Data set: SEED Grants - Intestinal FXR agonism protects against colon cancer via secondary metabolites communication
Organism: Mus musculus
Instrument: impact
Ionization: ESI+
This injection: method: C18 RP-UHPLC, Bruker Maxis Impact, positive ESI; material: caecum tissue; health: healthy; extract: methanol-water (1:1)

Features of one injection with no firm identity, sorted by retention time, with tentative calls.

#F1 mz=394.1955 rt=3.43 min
103.057 12
107.085 6 C8H11+
120.080 100 C8H10N+
121.084 15
126.055 5 C6H8NO2+
130.061 6 C4H8N3O2+
155.116 5
173.112 5
179.038 5
186.094 15
202.123 5
222.066 5
261.076 7 C14H13O5+
278.130 5
291.126 5
297.165 6
297.724 7
299.147 5
302.165 6
318.082 7
325.101 5
332.025 5
Identity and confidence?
Tentative composition C19H28N3O6+. A better scan would help confirm this.
Structure candidates for C19H27N3O6 [M+H]+, most likely first: 0.11 Phe-Asp-Ile, CCC(C)C(NC(=O)C(CC(=O)O)NC(=O)C(N)Cc1ccccc1)C(=O)O; 0.03 Leu-Asp-Phe, CC(C)CC(N)C(=O)NC(CC(=O)O)C(=O)NC(Cc1ccccc1)C(=O)O; 0.03 Asp-Leu-Phe, CC(C)CC(NC(=O)C(N)CC(=O)O)C(=O)NC(Cc1ccccc1)C(=O)O; 0.83 something else

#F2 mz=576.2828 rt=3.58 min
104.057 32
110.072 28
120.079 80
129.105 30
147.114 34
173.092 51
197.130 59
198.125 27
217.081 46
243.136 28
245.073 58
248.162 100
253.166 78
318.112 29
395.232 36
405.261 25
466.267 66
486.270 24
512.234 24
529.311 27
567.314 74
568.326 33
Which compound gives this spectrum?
Low-mass fragments fit 173.092 C7H13N2O3+. No formula scored well. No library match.

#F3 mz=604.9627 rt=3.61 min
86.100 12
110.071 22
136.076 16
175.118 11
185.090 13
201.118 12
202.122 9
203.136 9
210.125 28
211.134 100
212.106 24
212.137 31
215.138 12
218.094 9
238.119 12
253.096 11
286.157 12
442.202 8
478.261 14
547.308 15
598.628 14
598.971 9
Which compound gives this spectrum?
Low-mass fragments fit 136.076 C8H10NO+, 110.071 C5H8N3+. Possible markers: 136.076 (tyrosine immonium), 110.071 (histidine immonium). No formula scored well. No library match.

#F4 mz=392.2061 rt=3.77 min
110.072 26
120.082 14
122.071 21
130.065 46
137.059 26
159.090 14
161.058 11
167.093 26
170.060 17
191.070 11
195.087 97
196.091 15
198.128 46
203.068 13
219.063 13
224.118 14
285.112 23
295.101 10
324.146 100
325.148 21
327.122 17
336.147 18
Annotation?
Low-mass fragments fit 167.093 C7H11N4O+, 130.065 C9H8N+, 122.071 C6H8N3+. Possible markers: 130.065 (indole methylene). No formula scored well. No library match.

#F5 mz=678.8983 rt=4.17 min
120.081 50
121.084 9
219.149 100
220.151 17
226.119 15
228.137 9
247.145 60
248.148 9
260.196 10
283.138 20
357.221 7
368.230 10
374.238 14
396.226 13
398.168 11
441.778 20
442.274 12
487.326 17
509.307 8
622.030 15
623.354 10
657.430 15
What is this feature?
Low-mass fragments fit 120.081 C8H10N+. Possible markers: 120.081 (phenylalanine immonium). No formula scored well. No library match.

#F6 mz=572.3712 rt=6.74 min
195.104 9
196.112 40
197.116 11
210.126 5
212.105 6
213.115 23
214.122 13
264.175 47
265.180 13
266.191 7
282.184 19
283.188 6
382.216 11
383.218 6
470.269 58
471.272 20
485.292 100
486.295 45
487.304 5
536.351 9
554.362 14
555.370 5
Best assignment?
Ion formula C30H55NO7P+; adduct and structure open. A better scan would help confirm this.

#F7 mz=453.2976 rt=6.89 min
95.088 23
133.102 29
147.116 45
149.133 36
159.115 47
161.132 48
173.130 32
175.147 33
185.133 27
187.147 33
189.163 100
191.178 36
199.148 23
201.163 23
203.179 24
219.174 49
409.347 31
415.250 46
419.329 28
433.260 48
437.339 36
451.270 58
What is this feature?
Low-mass fragments fit 161.132 C12H17+, 149.133 C11H17+, 147.116 C11H15+. No formula scored well. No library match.

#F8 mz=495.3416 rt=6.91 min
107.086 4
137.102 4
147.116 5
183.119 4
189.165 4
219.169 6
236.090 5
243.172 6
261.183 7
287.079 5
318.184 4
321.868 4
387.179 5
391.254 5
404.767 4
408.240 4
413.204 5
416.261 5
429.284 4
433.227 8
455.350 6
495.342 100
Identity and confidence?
Tentative composition C30H48NaO4+. A better scan would help confirm this.

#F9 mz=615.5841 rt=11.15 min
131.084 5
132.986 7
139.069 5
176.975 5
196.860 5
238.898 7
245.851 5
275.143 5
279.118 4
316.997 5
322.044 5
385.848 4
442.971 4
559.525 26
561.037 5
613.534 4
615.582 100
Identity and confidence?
Likely inorganic or metal-containing ion.
